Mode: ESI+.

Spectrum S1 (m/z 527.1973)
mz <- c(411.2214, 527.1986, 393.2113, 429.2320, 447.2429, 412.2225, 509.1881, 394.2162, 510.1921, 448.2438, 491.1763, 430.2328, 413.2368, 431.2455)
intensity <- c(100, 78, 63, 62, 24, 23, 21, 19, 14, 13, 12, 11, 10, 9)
Mass differences fit H2O to 509.1881, 2 H2O to 491.1763. Elutes at 4.7 min.

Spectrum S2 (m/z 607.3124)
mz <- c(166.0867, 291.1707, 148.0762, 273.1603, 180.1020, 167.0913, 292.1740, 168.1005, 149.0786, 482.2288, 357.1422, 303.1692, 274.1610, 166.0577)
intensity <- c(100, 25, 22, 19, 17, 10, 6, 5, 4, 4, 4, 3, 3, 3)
C33H43N4O7+; most likely C33H42N4O7 as [M+H]+. No structure assigned. Estimated probability 0.72. Elutes at 4.8 min.
Peak formulas, by exact mass: m/z 482.2288 C26H32N3O6+ loss of C7H11NO; m/z 357.1422 C14H21N4O7+; m/z 291.1707 C16H23N2O3+; m/z 273.1603 C16H21N2O2+; m/z 180.1020 C10H14NO2+; m/z 166.0867 C9H12NO2+; m/z 148.0762 C9H10NO+

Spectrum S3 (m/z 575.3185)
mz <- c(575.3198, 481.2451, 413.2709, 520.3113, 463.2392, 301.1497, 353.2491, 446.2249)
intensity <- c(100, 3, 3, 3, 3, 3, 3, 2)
Tentative composition C30H48NaO9+. This scan alone may not settle the call. Estimated probability 0.77. Elutes at 4.9 min.
Peak formulas, by exact mass: m/z 575.3198 precursor; m/z 481.2451 C25H37O9+ loss of C5H11Na; m/z 413.2709 C26H37O4+ loss of C4H11NaO5; m/z 353.2491 C24H33O2+; m/z 301.1497 C11H25O9+

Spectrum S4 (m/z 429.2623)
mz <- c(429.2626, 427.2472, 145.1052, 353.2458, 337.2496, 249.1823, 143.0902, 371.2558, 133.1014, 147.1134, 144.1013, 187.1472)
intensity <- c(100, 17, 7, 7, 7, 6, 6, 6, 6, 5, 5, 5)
Tentative composition C24H38NaO5+. Elutes at 4.9 min.

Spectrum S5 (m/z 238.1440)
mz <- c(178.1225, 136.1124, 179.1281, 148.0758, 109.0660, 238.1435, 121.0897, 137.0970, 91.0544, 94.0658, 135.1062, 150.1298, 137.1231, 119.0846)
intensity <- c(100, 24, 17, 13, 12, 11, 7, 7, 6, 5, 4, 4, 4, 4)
C13H20NO3+; most likely C13H19NO3 as [M+H]+. No structure assigned. Estimated probability 0.88. Elutes at 5.0 min.
Peak formulas, by exact mass: m/z 238.1435 precursor; m/z 178.1225 C11H16NO+ loss of C2H4O2; m/z 148.0758 C9H10NO+ loss of C4H10O2; m/z 137.0970 C9H13O+ loss of C4H7NO2; m/z 136.1124 C9H14N+ loss of C4H6O3; m/z 109.0660 C7H9O+ loss of C6H11NO2; m/z 94.0658 C6H8N+ loss of C7H12O3; m/z 91.0544 C7H7+ loss of C6H13NO3

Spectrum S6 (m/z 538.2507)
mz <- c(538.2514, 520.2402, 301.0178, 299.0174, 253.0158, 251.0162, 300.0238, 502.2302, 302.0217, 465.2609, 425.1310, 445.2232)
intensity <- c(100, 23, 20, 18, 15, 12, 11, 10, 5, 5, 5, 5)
Mass differences fit H2O to 520.2402, 2 H2O to 502.2302. Elutes at 5.0 min.

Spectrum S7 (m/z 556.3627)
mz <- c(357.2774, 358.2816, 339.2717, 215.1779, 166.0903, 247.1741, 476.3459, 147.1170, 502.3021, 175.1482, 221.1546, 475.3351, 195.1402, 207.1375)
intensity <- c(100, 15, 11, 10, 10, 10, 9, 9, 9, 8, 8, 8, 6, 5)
Tentative composition C33H50NO6+. This scan alone may not settle the call. Elutes at 5.0 min.

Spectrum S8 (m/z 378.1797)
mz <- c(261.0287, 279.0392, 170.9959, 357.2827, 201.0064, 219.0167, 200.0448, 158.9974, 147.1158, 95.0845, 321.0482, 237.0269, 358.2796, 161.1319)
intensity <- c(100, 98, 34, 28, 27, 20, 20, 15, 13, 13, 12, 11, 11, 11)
Not annotated. Elutes at 5.1 min.

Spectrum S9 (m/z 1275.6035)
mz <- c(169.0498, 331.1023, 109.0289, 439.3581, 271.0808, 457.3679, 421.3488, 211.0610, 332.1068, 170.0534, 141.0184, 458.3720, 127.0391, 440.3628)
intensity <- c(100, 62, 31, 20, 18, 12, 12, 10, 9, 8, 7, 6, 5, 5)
Likely Soyasaponin Af, CC(=O)OCC1OC(OC2C(O)COC(OC3C(O)C(C)(C)CC4C5=CCC6C7(C)CCC(OC8OC(C(=O)O)C(O)C(O)C8OC8OC(CO)C(O)C(O)C8O)C(C)(CO)C7CCC6(C)C5(C)CCC43C)C2O)C(OC(C)=O)C(OC(C)=O)C1OC(C)=O or a close isomer (C61H94O28, [M+H]+). Estimated probability 0.78. Elutes at 5.1 min.
Possible structures for C61H94O28 [M+H]+ (probability): Soyasaponin Af, CC(=O)OCC1OC(OC2C(O)COC(OC3C(O)C(C)(C)CC4C5=CCC6C7(C)CCC(OC8OC(C(=O)O)C(O)C(O)C8OC8OC(CO)C(O)C(O)C8O)C(C)(CO)C7CCC6(C)C5(C)CCC43C)C2O)C(OC(C)=O)C(OC(C)=O)C1OC(C)=O, p=0.78; none of these, p=0.22
Peak formulas, by exact mass: m/z 457.3679 C30H49O3+; m/z 439.3581 C30H47O2+; m/z 421.3488 C30H45O+; m/z 331.1023 C14H19O9+; m/z 271.0808 C12H15O7+; m/z 211.0610 C10H11O5+; m/z 169.0498 C8H9O4+; m/z 141.0184 C6H5O4+; m/z 127.0391 C6H7O3+; m/z 109.0289 C6H5O2+

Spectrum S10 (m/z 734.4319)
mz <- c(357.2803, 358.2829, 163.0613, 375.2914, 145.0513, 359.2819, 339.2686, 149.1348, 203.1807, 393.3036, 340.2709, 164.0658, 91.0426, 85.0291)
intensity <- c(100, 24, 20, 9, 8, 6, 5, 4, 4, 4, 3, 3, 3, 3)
C36H64NO14+; most likely C36H60O14 as [M+NH4]+. No structure assigned. Estimated probability 0.81. Elutes at 5.1 min.
Possible structures for C36H60O14 [M+NH4]+ (probability): CC(CCC(=O)O)C1CCC2C3C(O)CC4CC(OC5OC(CO)C(OC6OC(CO)C(O)C(O)C6O)C(O)C5O)CCC4(C)C3CCC12C (in silico), p=0.08; CC(CCC(=O)O)C1CCC2C3C(O)CC4CC(OC5OC(CO)C(O)C(OC6OC(CO)C(O)C(O)C6O)C5O)CCC4(C)C3CCC12C (in silico), p=0.03; CC(CCC(=O)O)C1CCC2C3C(O)CC4CC(OC5OC(COC6OC(CO)C(O)C(O)C6O)C(O)C(O)C5O)CCC4(C)C3CCC12C (in silico), p=0.03; none of these, p=0.86
Peak formulas, by exact mass: m/z 375.2914 C24H39O3+; m/z 357.2803 C24H37O2+; m/z 339.2686 C24H35O+; m/z 163.0613 C6H11O5+

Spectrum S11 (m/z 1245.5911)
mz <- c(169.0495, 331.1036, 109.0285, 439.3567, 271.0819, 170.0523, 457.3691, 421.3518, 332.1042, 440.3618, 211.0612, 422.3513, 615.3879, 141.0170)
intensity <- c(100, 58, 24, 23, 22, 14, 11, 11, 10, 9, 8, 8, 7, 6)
[M+H]+ of C60H92O27; a weak lead is Soyasaponin Ah, CC(=O)OCC1OC(OC2C(O)COC(OC3C(O)C(C)(C)CC4C5=CCC6C7(C)CCC(OC8OC(C(=O)O)C(O)C(O)C8OC8OCC(O)C(O)C8O)C(C)(CO)C7CCC6(C)C5(C)CCC43C)C2O)C(OC(C)=O)C(OC(C)=O)C1OC(C)=O or something close to it. Estimated probability 0.69. Elutes at 5.1 min.
Possible structures for C60H92O27 [M+H]+ (probability): Soyasaponin Ah, CC(=O)OCC1OC(OC2C(O)COC(OC3C(O)C(C)(C)CC4C5=CCC6C7(C)CCC(OC8OC(C(=O)O)C(O)C(O)C8OC8OCC(O)C(O)C8O)C(C)(CO)C7CCC6(C)C5(C)CCC43C)C2O)C(OC(C)=O)C(OC(C)=O)C1OC(C)=O, p=0.69; none of these, p=0.31
Peak formulas, by exact mass: m/z 457.3691 C30H49O3+; m/z 439.3567 C30H47O2+; m/z 421.3518 C23H49O6+; m/z 331.1036 C14H19O9+; m/z 271.0819 C12H15O7+; m/z 211.0612 C10H11O5+; m/z 169.0495 C8H9O4+; m/z 109.0285 C6H5O2+

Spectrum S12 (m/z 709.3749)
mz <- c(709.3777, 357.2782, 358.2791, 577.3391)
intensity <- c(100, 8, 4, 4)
Tentative composition C35H58NaO13+. This ion alone may not settle the call. Estimated probability 0.73. Elutes at 5.1 min.
Peak formulas, by exact mass: m/z 709.3777 precursor; m/z 577.3391 C32H49O9+ loss of C3H9NaO4

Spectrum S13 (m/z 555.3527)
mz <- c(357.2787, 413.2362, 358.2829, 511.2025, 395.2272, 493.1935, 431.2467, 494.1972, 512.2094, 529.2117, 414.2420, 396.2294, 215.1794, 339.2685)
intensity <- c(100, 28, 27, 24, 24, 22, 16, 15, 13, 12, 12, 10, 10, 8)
[M+H]+ of C30H50O9; a weak lead is CC(CCC(=O)O)C1CCC2C3CCC4CC(OC5OC(CO)C(O)C(O)C5O)CCC4(C)C3CC(O)C12C or something close to it. Much of the strong signal is not assigned to this ion. Elutes at 5.2 min.

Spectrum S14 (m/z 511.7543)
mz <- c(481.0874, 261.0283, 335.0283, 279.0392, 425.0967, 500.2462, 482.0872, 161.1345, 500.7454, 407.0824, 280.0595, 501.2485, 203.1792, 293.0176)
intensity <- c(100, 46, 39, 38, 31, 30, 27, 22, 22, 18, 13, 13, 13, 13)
No annotation. Elutes at 5.3 min.

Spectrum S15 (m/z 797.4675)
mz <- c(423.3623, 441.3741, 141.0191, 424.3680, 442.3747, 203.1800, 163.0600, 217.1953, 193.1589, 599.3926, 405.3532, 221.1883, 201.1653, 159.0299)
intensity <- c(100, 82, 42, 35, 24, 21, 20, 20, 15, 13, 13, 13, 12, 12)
[M+H]+ of C42H68O14; a weak lead is Soyasaponin III, CC1(C)CC(O)C2(C)CCC3(C)C(=CCC4C5(C)CCC(OC6OC(C(=O)O)C(O)C(O)C6OC6OC(CO)C(O)C(O)C6O)C(C)(CO)C5CCC43C)C2C1 or something close to it. Estimated probability 0.68. Elutes at 5.4 min.
Possible structures for C42H68O14 [M+H]+ (probability): Soyasaponin III, CC1(C)CC(O)C2(C)CCC3(C)C(=CCC4C5(C)CCC(OC6OC(C(=O)O)C(O)C(O)C6OC6OC(CO)C(O)C(O)C6O)C(C)(CO)C5CCC43C)C2C1, p=0.68; CC1(C)CC2C3=CCC4C5(C)CCC(OC6OC(C(=O)O)C(O)C(O)C6OC6OC(CO)C(O)C(O)C6O)C(C)(CO)C5CCC4(C)C3(C)CCC2(C)CC1O, p=0.07; none of these, p=0.25
Peak formulas, by exact mass: m/z 441.3741 C30H49O2+; m/z 423.3623 C30H47O+; m/z 405.3532 C30H45+; m/z 217.1953 C16H25+; m/z 203.1800 C15H23+; m/z 193.1589 C13H21O+; m/z 163.0600 C6H11O5+; m/z 159.0299 C6H7O5+; m/z 141.0191 C6H5O4+

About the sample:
Species: Acinonyx jubatus
MS platform: maXis
Sample metadata: material: feces; method: C18 UHPLC, maXis Q-TOF, positive mode; treatment: beef-only diet; extract: 50% methanol
Title: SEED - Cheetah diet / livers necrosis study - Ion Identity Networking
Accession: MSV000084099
